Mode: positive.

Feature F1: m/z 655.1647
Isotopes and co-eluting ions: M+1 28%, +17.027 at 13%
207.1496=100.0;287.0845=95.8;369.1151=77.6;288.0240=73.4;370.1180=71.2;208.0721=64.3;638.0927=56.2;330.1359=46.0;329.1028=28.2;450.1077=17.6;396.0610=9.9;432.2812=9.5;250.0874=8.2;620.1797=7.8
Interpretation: No formula scored well. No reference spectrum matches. RT 54.0 min. CE 35.

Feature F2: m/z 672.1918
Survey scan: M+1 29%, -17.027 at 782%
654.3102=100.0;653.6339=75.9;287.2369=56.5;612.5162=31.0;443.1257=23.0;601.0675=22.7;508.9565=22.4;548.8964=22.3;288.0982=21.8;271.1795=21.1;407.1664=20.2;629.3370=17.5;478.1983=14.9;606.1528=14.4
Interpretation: Best ion formula, uncertain: C32H34NO15+. Another ion of the same compound would help confirm this. Much of the strong signal is not assigned to this ion. RT 54.1 min. CE 35.

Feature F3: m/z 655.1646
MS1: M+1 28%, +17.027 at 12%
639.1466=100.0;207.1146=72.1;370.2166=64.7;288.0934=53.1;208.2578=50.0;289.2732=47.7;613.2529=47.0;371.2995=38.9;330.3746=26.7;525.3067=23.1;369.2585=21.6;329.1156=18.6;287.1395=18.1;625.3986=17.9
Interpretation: Best ion formula, uncertain: C32H31O15+. A better scan would help confirm this. Much of the strong signal is not assigned to this ion. RT 54.1 min. CE 35.

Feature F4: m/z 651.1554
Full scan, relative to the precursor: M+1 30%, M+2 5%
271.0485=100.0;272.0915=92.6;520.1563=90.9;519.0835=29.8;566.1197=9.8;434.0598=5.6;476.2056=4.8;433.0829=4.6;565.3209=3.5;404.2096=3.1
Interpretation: The ion is C29H31O17+. A better scan would help confirm this. RT 54.1 min. CE 35.

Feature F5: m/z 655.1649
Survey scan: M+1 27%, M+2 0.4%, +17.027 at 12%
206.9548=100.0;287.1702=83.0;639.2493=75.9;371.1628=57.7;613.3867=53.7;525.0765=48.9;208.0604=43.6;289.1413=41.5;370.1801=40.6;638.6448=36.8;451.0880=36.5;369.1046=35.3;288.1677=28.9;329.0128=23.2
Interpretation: Best ion formula, uncertain: C32H31O15+. A better scan would help confirm this. Much of the strong signal is not assigned to this ion. RT 54.1 min. CE 35.

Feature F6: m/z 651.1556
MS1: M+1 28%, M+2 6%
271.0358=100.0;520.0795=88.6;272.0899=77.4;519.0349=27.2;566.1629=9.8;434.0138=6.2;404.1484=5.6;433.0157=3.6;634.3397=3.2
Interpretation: The ion is C29H31O17+. A better scan would help confirm this. Much of the strong signal is not assigned to this ion. RT 54.2 min. CE 35.

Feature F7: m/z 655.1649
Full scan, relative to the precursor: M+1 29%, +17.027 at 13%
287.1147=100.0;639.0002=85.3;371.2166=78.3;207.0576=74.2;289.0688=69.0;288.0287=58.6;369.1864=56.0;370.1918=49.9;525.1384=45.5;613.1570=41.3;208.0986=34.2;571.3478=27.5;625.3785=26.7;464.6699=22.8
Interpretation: Best ion formula, uncertain: C32H31O15+. A better scan would help confirm this. RT 54.2 min. CE 35.

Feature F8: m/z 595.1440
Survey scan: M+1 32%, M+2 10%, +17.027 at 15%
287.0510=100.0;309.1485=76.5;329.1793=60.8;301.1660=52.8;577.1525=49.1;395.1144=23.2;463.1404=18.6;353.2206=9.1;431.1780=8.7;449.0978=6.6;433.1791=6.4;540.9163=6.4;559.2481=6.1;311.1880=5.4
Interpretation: Best ion formula, uncertain: C30H27O13+. RT 54.2 min. CE 35.

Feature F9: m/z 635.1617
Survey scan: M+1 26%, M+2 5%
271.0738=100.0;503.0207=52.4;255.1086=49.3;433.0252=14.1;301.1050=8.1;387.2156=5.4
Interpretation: Candidate ion formulas, none certain: C21H37N2O16P2+ 0.08. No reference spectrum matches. RT 54.2 min. CE 35.

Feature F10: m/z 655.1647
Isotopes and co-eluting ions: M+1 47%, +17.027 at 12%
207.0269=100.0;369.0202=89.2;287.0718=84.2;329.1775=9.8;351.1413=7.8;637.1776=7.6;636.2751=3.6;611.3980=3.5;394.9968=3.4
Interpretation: Best ion formula, uncertain: C32H31O15+. A better scan would help confirm this. RT 54.4 min. CE 35.

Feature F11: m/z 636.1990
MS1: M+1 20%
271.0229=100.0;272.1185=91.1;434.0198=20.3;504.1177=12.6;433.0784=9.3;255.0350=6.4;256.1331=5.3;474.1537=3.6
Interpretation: No formula scored well. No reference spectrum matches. RT 54.4 min. CE 35.

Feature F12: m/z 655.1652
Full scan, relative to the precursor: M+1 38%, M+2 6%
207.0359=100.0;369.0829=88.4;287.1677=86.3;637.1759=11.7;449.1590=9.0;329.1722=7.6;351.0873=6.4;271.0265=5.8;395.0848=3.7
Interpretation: Best ion formula, uncertain: C32H31O15+. A better scan would help confirm this. RT 54.4 min. CE 35.

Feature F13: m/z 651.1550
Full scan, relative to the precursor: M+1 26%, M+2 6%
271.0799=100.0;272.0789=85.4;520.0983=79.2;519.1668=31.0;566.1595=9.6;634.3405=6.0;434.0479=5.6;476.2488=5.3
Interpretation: The ion is C29H31O17+. A better scan would help confirm this. RT 54.5 min. CE 35.

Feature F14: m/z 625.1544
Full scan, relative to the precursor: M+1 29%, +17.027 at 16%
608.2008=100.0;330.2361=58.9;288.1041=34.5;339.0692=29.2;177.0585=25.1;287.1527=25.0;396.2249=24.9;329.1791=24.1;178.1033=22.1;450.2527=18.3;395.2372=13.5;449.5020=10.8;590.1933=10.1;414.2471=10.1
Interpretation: Best ion formula, uncertain: C31H29O14+. A better scan would help confirm this. Much of the strong signal is not assigned to this ion. RT 54.6 min. CE 35.

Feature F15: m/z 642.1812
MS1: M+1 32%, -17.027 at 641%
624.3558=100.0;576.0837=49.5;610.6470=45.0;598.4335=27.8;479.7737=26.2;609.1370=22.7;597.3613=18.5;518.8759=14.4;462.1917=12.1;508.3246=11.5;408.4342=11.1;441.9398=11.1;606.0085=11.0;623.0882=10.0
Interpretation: Best ion formula, uncertain: C31H32NO14+. Another ion of the same compound would help confirm this. Much of the strong signal is not assigned to this ion. RT 54.6 min. CE 35.

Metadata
Listed for the study as a whole: Petroselinum crispum, blank sample
Instrument: LTQ-FT (Thermo Fisher Scientific)
Sample: tissue: shoot; treatment: greenhouse grown, 34S labeled; cultivar: Paramount; organism: Petroselinum crispum
Study: LC-MS analysis of parsley
